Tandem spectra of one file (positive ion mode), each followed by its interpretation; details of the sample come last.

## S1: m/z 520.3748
104.108 Th / 7, 155.011 Th / 7 (C3H8O5P+), 177.012 Th / 7, 184.072 Th / 20, 233.031 Th / 8, 253.996 Th / 9, 258.072 Th / 7, 261.714 Th / 10, 295.190 Th / 8, 321.212 Th / 9, 348.362 Th / 100 (C24H46N+ (C3H9O6P lost)), 349.366 Th / 34, 350.376 Th / 11 (C24H48N+ (C3H7O6P lost)), 366.376 Th / 42, 367.372 Th / 14, 381.242 Th / 7 (C18H38O6P+ (C9H17N lost)), 399.307 Th / 8, 446.335 Th / 10, 464.345 Th / 8, 479.342 Th / 7, 502.359 Th / 14, 520.376 Th / 38 (precursor).
-> Best ion formula, uncertain: C27H55NO6P+. Class: Glycerophospholipids. Elutes at 629 s.

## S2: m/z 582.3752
106.048 Th / 4, 155.012 Th / 12, 173.023 Th / 10, 184.073 Th / 100, 185.077 Th / 7, 186.012 Th / 3, 242.037 Th / 4, 298.301 Th / 5, 300.302 Th / 4, 336.350 Th / 3, 364.363 Th / 3, 397.366 Th / 70 (C25H49O3+ (C3H8NO6P lost)), 398.366 Th / 12, 399.378 Th / 4, 410.361 Th / 17 (C25H48NO3+ (C3H9O6P lost)), 411.373 Th / 4, 435.208 Th / 4, 477.336 Th / 4, 478.326 Th / 3, 493.346 Th / 4, 578.539 Th / 3, 580.440 Th / 7.
-> Ion C28H57NO9P+, likely [M+H]+ of C28H56NO9P; structure open. Class: Glycerophospholipids. Elutes at 649 s.

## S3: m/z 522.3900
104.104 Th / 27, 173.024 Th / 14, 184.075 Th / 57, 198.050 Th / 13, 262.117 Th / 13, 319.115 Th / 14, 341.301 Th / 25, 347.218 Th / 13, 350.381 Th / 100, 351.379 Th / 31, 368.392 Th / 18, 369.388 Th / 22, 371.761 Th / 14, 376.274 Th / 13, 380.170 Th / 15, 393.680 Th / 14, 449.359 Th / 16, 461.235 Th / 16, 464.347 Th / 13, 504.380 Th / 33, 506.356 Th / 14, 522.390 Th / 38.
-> Best ion formula, uncertain: C27H57NO6P+. Elutes at 669 s.

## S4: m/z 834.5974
124.998 Th / 6, 146.981 Th / 30, 184.073 Th / 100, 341.303 Th / 6 (C21H41O3+), 506.359 Th / 7 (C26H53NO6P+), 577.515 Th / 7 (C37H69O4+), 629.543 Th / 6, 649.517 Th / 13, 650.517 Th / 8, 650.587 Th / 12, 651.524 Th / 17, 652.529 Th / 10, 653.542 Th / 20, 654.551 Th / 6, 773.501 Th / 13, 774.573 Th / 11 (C46H81NO6P+ (C2H4O2 lost)), 775.526 Th / 15 (C45H76O8P+ (C3H9N lost)), 776.525 Th / 7 (C44H75NO8P+ (C4H10 lost)), 776.577 Th / 6, 777.533 Th / 8, 832.581 Th / 22, 834.598 Th / 32 (precursor).
-> Probably PC 40:6, C48H84NO8P, as [M+H]+. Elutes at 694 s.

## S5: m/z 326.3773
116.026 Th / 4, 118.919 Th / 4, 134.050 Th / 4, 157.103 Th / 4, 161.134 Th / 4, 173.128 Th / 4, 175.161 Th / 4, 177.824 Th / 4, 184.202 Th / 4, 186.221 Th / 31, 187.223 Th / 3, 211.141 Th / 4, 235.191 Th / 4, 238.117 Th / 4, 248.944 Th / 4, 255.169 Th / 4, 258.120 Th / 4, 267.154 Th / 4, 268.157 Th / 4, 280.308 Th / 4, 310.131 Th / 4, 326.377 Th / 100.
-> Tentatively Didecyl-dimethylammonium, CCCCCCCCCC[N+](C)(C)CCCCCCCCCC or a related isomer (C22H48N, [M]+). Elutes at 626 s.

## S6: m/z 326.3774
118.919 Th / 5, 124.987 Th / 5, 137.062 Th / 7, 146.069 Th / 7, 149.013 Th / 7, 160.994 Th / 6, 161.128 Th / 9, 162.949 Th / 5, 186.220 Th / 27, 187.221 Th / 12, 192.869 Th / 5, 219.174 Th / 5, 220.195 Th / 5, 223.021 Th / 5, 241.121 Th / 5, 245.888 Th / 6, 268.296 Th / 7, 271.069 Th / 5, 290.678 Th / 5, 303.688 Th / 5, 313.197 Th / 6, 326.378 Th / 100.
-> Best ion formula, uncertain: C22H48N+. Elutes at 628 s.

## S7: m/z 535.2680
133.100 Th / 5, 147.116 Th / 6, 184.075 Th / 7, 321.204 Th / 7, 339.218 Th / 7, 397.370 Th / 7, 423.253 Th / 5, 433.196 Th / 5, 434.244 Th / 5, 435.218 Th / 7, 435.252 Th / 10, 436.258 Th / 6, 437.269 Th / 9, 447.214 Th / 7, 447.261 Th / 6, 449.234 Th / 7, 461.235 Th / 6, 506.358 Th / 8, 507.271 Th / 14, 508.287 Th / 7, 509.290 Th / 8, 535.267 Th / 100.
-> Losses from the precursor: CO to 507.271. Elutes at 643 s.

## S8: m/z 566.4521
104.108 Th / 70 (C5H14NO+), 105.111 Th / 13, 124.999 Th / 26 (C2H6O4P+), 130.025 Th / 6 (CH9NO4P+), 162.945 Th / 6, 170.155 Th / 9, 184.072 Th / 78, 185.073 Th / 9, 186.080 Th / 11, 211.077 Th / 7, 258.048 Th / 6, 339.217 Th / 7, 340.228 Th / 6, 343.193 Th / 7, 369.218 Th / 6, 425.312 Th / 14, 425.813 Th / 12, 426.307 Th / 9, 478.331 Th / 16, 506.356 Th / 8, 507.351 Th / 7, 566.450 Th / 100 (precursor).
-> Tentatively the lipid LPC O-22:0 (C30H64NO6P, [M+H]+). Elutes at 667 s.

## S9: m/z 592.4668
104.107 Th / 40 (C5H14NO+), 104.132 Th / 4, 105.107 Th / 6, 106.053 Th / 4, 124.999 Th / 9 (C2H6O4P+), 184.072 Th / 100, 188.057 Th / 4, 295.193 Th / 33, 296.202 Th / 6, 313.204 Th / 45, 314.212 Th / 5, 327.694 Th / 4, 331.212 Th / 23, 331.712 Th / 4, 333.160 Th / 6, 333.211 Th / 4, 339.218 Th / 7, 489.358 Th / 4, 504.348 Th / 4, 530.358 Th / 6, 590.460 Th / 4, 592.464 Th / 37.
-> Best ion formula, uncertain: C32H67NO6P+. Elutes at 677 s.

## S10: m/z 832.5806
146.980 Th / 57 (C2H5NaO4P+), 184.073 Th / 100, 283.020 Th / 7, 490.235 Th / 8 (C24H38NNaO6P+), 629.549 Th / 7, 649.516 Th / 35, 650.521 Th / 21, 650.574 Th / 30, 651.462 Th / 11, 651.532 Th / 30, 652.522 Th / 9, 653.546 Th / 13, 771.482 Th / 7, 773.509 Th / 27 (C43H75NaO8P+ (C3H9N lost)), 774.506 Th / 13 (C42H74NNaO8P+ (C4H10 lost)), 774.572 Th / 27 (C44H82NNaO6P+ (C2H2O2 lost)), 775.519 Th / 25 (C43H77NaO8P+ (C3H7N lost)), 776.510 Th / 9, 777.526 Th / 9, 777.582 Th / 9 (C46H82O7P+ (H2NNaO lost)), 830.562 Th / 13, 832.577 Th / 31 (precursor).
-> Best ion formula, uncertain: C46H84NNaO8P+. Class: Glycerophospholipids. Elutes at 692 s.

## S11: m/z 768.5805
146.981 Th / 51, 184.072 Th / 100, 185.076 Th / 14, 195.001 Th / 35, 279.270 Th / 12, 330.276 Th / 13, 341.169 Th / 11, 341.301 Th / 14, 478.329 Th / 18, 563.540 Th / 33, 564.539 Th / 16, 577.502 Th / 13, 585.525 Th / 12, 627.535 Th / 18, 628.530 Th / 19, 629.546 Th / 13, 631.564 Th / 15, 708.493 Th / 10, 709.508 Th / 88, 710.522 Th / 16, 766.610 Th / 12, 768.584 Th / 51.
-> Losses from the precursor: C3H9N to 709.508. Elutes at 624 s.

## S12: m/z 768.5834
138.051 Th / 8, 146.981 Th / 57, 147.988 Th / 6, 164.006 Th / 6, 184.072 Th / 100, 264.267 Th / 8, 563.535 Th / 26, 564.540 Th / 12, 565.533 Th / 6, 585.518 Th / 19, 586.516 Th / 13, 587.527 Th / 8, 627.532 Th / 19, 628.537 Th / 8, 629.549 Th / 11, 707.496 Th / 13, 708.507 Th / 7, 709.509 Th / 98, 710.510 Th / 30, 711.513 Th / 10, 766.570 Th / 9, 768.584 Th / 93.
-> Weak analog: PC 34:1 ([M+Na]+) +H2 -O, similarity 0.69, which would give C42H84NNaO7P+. Losses from the precursor: C3H9N to 709.509. Elutes at 656 s.

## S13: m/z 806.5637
146.981 Th / 100, 184.073 Th / 83, 185.076 Th / 8, 313.202 Th / 5 (C17H29O5+), 601.517 Th / 6 (C39H69O4+), 603.532 Th / 17 (C39H71O4+), 604.538 Th / 5, 605.546 Th / 18 (C39H73O4+), 623.500 Th / 14, 624.502 Th / 6, 625.514 Th / 45, 626.519 Th / 16, 627.531 Th / 41 (C41H71O4+ (C5H10NO4P lost)), 745.480 Th / 5, 747.492 Th / 11 (C43H72O8P+ (C3H9N lost)), 748.498 Th / 6, 748.550 Th / 5, 749.506 Th / 38 (C43H74O8P+ (C3H7N lost)), 750.505 Th / 12 (C42H73NO8P+ (C4H8 lost)), 751.522 Th / 42 (C43H76O8P+ (C3H5N lost)), 804.536 Th / 11, 806.561 Th / 27 (precursor).
-> Best ion formula, uncertain: C46H81NO8P+. Elutes at 675 s.

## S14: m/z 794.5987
104.106 Th / 10 (C5H14NO+), 109.105 Th / 7, 146.980 Th / 23, 184.073 Th / 100, 185.075 Th / 21, 186.074 Th / 14, 504.354 Th / 6, 603.527 Th / 7, 605.547 Th / 9 (C39H73O4+ (C7H12NO3P lost)), 606.548 Th / 19, 607.559 Th / 10, 611.459 Th / 7, 611.539 Th / 12 (C41H71O3+ (C5H14NO4P lost)), 612.565 Th / 8, 614.516 Th / 7, 655.559 Th / 8, 735.528 Th / 25 (C43H76O7P+ (C3H9N lost)), 736.534 Th / 12, 737.529 Th / 7, 782.579 Th / 7, 792.538 Th / 7, 794.599 Th / 18 (precursor).
-> Tentatively the lipid LPC 38:5 (C46H84NO7P, [M+H]+). Elutes at 669 s.

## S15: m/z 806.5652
146.981 Th / 100, 184.073 Th / 56, 313.203 Th / 5, 526.315 Th / 5, 601.516 Th / 5 (C39H69O4+), 603.532 Th / 17 (C39H71O4+), 604.536 Th / 4, 605.546 Th / 26 (C39H73O4+), 621.485 Th / 6, 623.496 Th / 12, 624.495 Th / 4, 625.513 Th / 45, 626.515 Th / 8, 627.528 Th / 39, 745.469 Th / 5, 747.492 Th / 10 (C43H72O8P+ (C3H9N lost)), 749.505 Th / 39 (C43H74O8P+ (C3H7N lost)), 750.509 Th / 14, 751.521 Th / 45 (C43H76O8P+ (C3H5N lost)), 752.527 Th / 5, 804.544 Th / 9, 806.561 Th / 18 (precursor).
-> Best ion formula, uncertain: C46H81NO8P+. Elutes at 673 s.

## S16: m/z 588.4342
104.106 Th / 32 (C5H14NO+), 147.118 Th / 14, 151.149 Th / 17, 196.094 Th / 9, 240.028 Th / 9, 243.128 Th / 9, 273.052 Th / 9, 295.311 Th / 10, 321.202 Th / 12, 322.235 Th / 10, 337.185 Th / 10, 357.168 Th / 9, 367.197 Th / 12, 405.214 Th / 9, 409.267 Th / 9, 425.322 Th / 10, 446.293 Th / 9, 506.347 Th / 12, 517.307 Th / 9, 529.358 Th / 100 (C27H55NaO6P+ (C3H9N lost)), 530.359 Th / 28, 588.435 Th / 38 (precursor).
-> Probably LPC O-22:0, C30H64NO6P, as [M+Na]+. This scan alone may not settle the call. Elutes at 669 s.

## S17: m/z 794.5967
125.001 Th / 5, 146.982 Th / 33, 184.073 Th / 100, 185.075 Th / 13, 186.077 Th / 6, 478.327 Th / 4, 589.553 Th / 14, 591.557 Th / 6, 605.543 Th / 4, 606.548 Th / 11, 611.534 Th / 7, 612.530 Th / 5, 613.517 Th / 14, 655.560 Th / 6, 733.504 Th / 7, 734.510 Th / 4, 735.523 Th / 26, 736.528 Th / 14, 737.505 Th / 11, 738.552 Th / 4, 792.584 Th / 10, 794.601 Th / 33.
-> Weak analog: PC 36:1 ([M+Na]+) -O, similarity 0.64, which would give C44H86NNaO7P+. Losses from the precursor: C3H9N to 735.523. Elutes at 674 s.

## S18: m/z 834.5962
146.981 Th / 61, 184.073 Th / 100, 575.489 Th / 9, 577.519 Th / 8 (C37H69O4+), 631.563 Th / 8 (C41H75O4+), 649.511 Th / 28 (C36H74O7P+ (C12H11NO lost)), 650.516 Th / 13, 650.577 Th / 14, 651.471 Th / 11 (C38H68O6P+ (C10H17NO2 lost)), 651.529 Th / 30, 652.539 Th / 15 (C39H75NO4P+ (C9H10O4 lost)), 653.550 Th / 28, 654.550 Th / 8, 773.507 Th / 13, 774.510 Th / 9, 774.562 Th / 13, 775.453 Th / 9, 775.526 Th / 19 (C45H76O8P+ (C3H9N lost)), 776.521 Th / 10 (C44H75NO8P+ (C4H10 lost)), 777.540 Th / 20 (C45H78O8P+ (C3H7N lost)), 832.581 Th / 26, 834.593 Th / 37 (precursor).
-> Tentatively the lipid PC 40:6 (C48H84NO8P, [M+H]+). This scan alone may not settle the call. Elutes at 675 s.

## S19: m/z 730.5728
97.065 Th / 4, 109.099 Th / 4, 135.118 Th / 4, 149.132 Th / 3, 163.150 Th / 3, 184.073 Th / 100, 185.079 Th / 8, 204.089 Th / 3, 265.252 Th / 4, 307.298 Th / 6 (C21H39O+), 313.270 Th / 7, 337.276 Th / 6, 339.287 Th / 36 (C21H39O3+), 340.288 Th / 12, 392.289 Th / 4 (C20H43NO4P+), 425.310 Th / 3, 506.347 Th / 5, 589.569 Th / 4 (C36H78O3P+ (C5H3NO4 lost)), 590.562 Th / 3, 669.412 Th / 3, 728.476 Th / 3.
-> Best ion formula, uncertain: C41H81NO7P+. Class: Glycerophospholipids. This scan alone may not settle the call. Elutes at 667 s.

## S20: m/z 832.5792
146.981 Th / 56 (C2H5NaO4P+), 184.073 Th / 100, 319.194 Th / 10 (C22H25NO+•), 337.205 Th / 12, 341.302 Th / 11 (C21H41O3+), 627.533 Th / 12, 629.550 Th / 16, 649.511 Th / 50, 650.522 Th / 22, 650.581 Th / 40, 651.528 Th / 42, 651.578 Th / 13, 652.528 Th / 9, 653.545 Th / 10, 771.477 Th / 9, 773.504 Th / 34 (C43H75NaO8P+ (C3H9N lost)), 774.506 Th / 18 (C42H74NNaO8P+ (C4H10 lost)), 774.573 Th / 27, 775.520 Th / 32 (C43H77NaO8P+ (C3H7N lost)), 776.530 Th / 9, 777.533 Th / 13 (C43H79NaO8P+ (C3H5N lost)), 832.580 Th / 39 (precursor).
-> Best ion formula, uncertain: C46H84NNaO8P+. Class: Glycerophospholipids. Elutes at 674 s.

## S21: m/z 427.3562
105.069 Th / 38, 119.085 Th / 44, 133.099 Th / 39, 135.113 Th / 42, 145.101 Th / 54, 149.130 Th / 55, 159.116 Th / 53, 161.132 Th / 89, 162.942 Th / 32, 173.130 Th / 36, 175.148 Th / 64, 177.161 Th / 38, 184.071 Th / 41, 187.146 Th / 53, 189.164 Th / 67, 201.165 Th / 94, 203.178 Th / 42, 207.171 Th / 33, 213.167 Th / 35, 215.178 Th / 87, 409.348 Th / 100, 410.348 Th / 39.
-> Low-mass fragments fit 161.132 C12H17+, 159.116 C12H15+, 145.101 C11H13+, 119.085 C9H11+, 105.069 C8H9+. Elutes at 640 s.

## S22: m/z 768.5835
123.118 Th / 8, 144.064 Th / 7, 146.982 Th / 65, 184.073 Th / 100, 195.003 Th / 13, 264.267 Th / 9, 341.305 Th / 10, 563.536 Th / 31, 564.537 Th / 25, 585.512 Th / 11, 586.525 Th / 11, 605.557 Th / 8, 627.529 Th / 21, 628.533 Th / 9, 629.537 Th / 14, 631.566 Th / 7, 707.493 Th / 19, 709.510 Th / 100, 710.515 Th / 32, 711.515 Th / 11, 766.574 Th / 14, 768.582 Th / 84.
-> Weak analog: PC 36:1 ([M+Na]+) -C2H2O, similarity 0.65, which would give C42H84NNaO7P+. Losses from the precursor: C3H9N to 709.510. Elutes at 657 s.

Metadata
Sample origin: Mus musculus
MS platform: maXis
Preparation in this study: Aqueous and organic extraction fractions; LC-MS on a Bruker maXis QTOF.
Sample metadata: extract: aqueous
Title: Mouse dataset
Accession: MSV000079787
